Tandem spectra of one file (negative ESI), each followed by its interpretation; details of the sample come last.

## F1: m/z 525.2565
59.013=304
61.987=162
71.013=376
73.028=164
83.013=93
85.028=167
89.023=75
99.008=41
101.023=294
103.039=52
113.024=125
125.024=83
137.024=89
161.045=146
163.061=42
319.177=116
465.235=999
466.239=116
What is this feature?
Candidate ion formulas, none certain: C24H37N4O9- (82% of fragment height). Neutral losses: C2H4O2 to 465.235. Energy setting: 27.5.

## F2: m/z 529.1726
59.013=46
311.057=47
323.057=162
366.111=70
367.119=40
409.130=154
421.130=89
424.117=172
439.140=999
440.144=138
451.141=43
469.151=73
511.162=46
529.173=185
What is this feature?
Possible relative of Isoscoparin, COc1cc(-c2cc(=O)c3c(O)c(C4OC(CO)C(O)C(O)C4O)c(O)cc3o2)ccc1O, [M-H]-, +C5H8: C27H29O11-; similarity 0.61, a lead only. Candidate ion formulas, none certain: C28H25N4O7- (94% of fragment height). Energy setting: 27.5.

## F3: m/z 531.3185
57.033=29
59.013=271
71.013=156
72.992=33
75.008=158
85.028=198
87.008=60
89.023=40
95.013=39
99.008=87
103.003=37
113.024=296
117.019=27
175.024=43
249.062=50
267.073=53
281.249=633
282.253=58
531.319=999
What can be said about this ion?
Candidate ion formulas, none certain: C28H43N4O6- (90% of fragment height). Energy setting: 27.5.

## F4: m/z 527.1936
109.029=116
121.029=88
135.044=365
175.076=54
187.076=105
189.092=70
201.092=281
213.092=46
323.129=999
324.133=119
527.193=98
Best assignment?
Candidate ion formulas, none certain: C29H27N4O6- (92% of fragment height). Energy setting: 27.5.

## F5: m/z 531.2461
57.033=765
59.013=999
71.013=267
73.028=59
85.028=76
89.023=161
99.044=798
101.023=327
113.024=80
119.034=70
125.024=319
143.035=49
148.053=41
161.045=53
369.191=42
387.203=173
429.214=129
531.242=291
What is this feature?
Candidate ion formulas, none certain: C26H35N4O8- (100% of fragment height). Energy setting: 27.5.

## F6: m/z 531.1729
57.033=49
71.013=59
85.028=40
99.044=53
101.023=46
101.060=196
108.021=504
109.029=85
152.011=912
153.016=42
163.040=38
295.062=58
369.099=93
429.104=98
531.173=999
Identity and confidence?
Candidate ion formulas, none certain: C24H27N4O10- (91% of fragment height). Small ions: 108.021 C4H2N3O-. Energy setting: 27.5.

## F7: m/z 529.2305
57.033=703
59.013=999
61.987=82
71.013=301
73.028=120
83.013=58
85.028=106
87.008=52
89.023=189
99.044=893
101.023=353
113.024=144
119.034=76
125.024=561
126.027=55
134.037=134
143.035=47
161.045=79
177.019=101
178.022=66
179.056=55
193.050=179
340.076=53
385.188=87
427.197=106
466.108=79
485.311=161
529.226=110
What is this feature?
Candidate ion formulas, none certain: C26H33N4O8- (90% of fragment height). Energy setting: 27.5.

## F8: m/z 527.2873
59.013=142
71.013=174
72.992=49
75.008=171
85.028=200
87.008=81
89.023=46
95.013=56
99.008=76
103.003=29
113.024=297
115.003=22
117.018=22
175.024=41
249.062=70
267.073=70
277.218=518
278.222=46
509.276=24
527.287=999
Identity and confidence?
Candidate ion formulas, none certain: C28H39N4O6- (89% of fragment height). Energy setting: 27.5.

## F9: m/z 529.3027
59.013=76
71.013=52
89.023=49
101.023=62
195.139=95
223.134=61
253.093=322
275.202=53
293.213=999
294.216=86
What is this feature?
A weak lead: MGMG 18:3;O, C27H46O10, [M-H]-. (p = 0.59). Energy setting: 27.5.
Assigned peaks: m/z 195.139 C12H19O2-; m/z 223.134 C13H19O3-; m/z 253.093 C9H17O8-; m/z 275.202 C18H27O2-; m/z 293.213 C18H29O3-

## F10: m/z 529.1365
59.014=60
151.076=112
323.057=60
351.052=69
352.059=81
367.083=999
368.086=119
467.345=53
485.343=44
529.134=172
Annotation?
Neutral losses: C6H10O5 to 367.083. Small ions: 59.014 C2H3O2-. Energy setting: 27.5.

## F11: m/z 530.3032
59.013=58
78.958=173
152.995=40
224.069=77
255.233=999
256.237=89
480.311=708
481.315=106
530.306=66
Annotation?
Probably LPC 16:0, C24H50NO7P, as [M+Cl]-. (p = 0.85). Energy setting: 27.5.
Assigned peaks: m/z 255.233 C16H31O2-; m/z 530.306 precursor

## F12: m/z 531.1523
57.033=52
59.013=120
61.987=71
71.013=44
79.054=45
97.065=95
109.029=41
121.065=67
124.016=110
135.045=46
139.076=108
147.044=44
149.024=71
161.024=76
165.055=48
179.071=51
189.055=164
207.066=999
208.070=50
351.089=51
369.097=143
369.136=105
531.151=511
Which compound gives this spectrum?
Candidate ion formulas, none certain: C27H23N4O8- (88% of fragment height). Energy setting: 27.5.

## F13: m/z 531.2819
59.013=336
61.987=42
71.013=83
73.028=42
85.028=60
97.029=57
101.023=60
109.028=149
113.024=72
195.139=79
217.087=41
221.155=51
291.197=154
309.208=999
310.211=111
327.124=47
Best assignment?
Tentative composition C26H43O11-. (p = 0.51). Energy setting: 27.5.
Assigned peaks: m/z 195.139 C12H19O2-; m/z 217.087 C13H13O3-; m/z 221.155 C14H21O2-; m/z 291.197 C18H27O3-; m/z 309.208 C18H29O4-

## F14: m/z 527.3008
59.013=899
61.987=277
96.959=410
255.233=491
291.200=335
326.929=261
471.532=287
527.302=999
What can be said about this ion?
Tentative composition C31H43O7-. Energy setting: 27.5.

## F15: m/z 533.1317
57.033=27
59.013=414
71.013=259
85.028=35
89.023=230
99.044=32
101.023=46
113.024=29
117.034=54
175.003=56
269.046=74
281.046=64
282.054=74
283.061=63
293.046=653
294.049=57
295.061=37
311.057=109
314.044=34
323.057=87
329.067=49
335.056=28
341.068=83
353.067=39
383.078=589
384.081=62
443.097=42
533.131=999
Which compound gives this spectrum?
Tentative composition C25H25O13-. Class: Flavonoids. (p = 0.88). Energy setting: 27.5.
Chance of each structure for C25H26O13 [M-H]-: O=c1cc(-c2ccc(O)cc2)oc2cc(O)c(C3OCC(O)C(O)C3OC3OCC(O)(CO)C3O)c(O)c12: 6%; O=c1cc(-c2ccc(O)cc2)oc2cc(O)c(C3OCC(O)C(O)C3OC3OCC(O)C(O)C3O)c(O)c12 (in silico): 4%; other: 90%
Assigned peaks: m/z 113.024 C5H5O3-; m/z 117.034 C8H5O-; m/z 269.046 C15H9O5-; m/z 281.046 C16H9O5-; m/z 282.054 C16H10O5-•; m/z 283.061 C16H11O5-; m/z 293.046 C17H9O5-; m/z 295.061 C17H11O5-; m/z 311.057 C17H11O6-; m/z 323.057 C18H11O6-; m/z 329.067 C17H13O7-; m/z 335.056 C19H11O6-; m/z 341.068 C18H13O7-; m/z 353.067 C19H13O7-; m/z 383.078 C20H15O8-; m/z 533.131 precursor

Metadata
Species named by the depositors: Ormosia hosiei
Acquired on: Q Exactive
Dataset: Reference metabolome of Ormosia hosiei, several tissues, redundant spectra removed
